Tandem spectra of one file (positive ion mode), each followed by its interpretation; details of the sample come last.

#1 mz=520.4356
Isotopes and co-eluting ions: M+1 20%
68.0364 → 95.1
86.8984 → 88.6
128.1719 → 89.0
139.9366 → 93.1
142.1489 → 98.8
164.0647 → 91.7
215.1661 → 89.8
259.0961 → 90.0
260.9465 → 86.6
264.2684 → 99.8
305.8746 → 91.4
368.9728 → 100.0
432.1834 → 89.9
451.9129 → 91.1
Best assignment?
Best ion formula, uncertain: C32H58NO4+. A better scan would help confirm this. Some main peaks are unassigned, so the spectrum may be mixed. Retention time: 6.5 min. CE 23.

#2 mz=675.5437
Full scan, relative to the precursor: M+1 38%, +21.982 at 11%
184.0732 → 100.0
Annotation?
C37H76N2O6P+; most likely C37H75N2O6P as [M+H]+. No structure assigned. (p = 0.98). Retention time: 6.5 min. CE 23.
Fragment ions: 184.0732 C5H15NO4P+

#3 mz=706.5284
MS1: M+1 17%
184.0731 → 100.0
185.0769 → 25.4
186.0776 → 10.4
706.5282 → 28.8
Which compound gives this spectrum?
Likely the lipid PC 30:1 (C38H74NO8P, [M+H]+). What was isolated is the M+2 isotope of that ion. (p = 0.82). Retention time: 6.5 min. CE 23.

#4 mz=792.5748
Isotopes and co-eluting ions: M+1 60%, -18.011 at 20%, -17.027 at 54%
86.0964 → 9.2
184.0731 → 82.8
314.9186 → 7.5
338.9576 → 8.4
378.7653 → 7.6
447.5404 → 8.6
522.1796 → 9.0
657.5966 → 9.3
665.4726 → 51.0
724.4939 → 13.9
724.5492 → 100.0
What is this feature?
Best ion formula, uncertain: C42H83NO10P+. (p = 0.77). Retention time: 6.5 min. CE 23.
Fragment ions: 724.5492 C38H79NO9P+ (C4H4O lost) | 184.0731 C5H15NO4P+ | 86.0964 C5H12N+

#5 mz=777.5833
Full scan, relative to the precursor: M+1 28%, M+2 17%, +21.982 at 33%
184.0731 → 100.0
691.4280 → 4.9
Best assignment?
A weak lead: PC 34:1;O, C42H82NO9P, [M+H]+. What was isolated is the M+1 isotope of that ion. (p = 0.59). Retention time: 6.5 min. CE 23.

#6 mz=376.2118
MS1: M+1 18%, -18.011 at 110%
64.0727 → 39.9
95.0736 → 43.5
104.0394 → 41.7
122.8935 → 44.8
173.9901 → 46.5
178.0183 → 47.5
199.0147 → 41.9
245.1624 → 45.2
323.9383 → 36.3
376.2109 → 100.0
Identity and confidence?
Best ion formula, uncertain: C21H30NO5+. Another ion of the same compound would help confirm this. Some main peaks are unassigned, so the spectrum may be mixed. Retention time: 6.5 min. CE 23.

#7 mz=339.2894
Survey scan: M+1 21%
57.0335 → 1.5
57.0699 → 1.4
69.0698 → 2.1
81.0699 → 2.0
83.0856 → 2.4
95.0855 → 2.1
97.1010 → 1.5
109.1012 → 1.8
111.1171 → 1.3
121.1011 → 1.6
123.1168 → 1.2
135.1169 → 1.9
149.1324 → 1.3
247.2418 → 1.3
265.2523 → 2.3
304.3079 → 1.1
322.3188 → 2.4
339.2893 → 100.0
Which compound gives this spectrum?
Ion formula C21H39O3+; adduct and structure open. (p = 1.00). Retention time: 6.5 min. CE 23.
Fragment ions: 339.2893 precursor | 265.2523 C18H33O+ (C3H6O2 lost) | 247.2418 C18H31+ (C3H8O3 lost) | 149.1324 C11H17+ (C10H22O3 lost) | 135.1169 C10H15+ | 123.1168 C9H15+ | 121.1011 C9H13+ | 111.1171 C8H15+ | 109.1012 C8H13+ | 97.1010 C7H13+ | 95.0855 C7H11+ | 83.0856 C6H11+ | 81.0699 C6H9+ | 69.0698 C5H9+ | 57.0699 C4H9+ | 57.0335 C3H5O+

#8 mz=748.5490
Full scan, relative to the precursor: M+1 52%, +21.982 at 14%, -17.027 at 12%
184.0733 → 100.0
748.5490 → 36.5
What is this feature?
C40H79NO9P+; most likely C40H78NO9P as [M+H]+. No structure assigned. A better scan would help confirm this. (p = 0.74). Retention time: 6.5 min. CE 23.
Fragment ions: 748.5490 precursor | 184.0733 C5H15NO4P+

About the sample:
Sample origin: Homo sapiens
Acquired on: Thermo Orbitrap Exploris 240
Preparation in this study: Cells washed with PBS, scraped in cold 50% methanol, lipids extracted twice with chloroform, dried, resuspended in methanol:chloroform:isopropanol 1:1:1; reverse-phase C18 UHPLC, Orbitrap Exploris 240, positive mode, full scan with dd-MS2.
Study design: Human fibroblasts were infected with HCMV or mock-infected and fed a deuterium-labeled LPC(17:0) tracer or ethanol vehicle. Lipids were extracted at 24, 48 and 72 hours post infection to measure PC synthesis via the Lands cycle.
Strain: HFF-hTERT fibroblasts
Time: 24 hours post infection
Treatment: mock infection
Material: cultured fibroblast cells
Project: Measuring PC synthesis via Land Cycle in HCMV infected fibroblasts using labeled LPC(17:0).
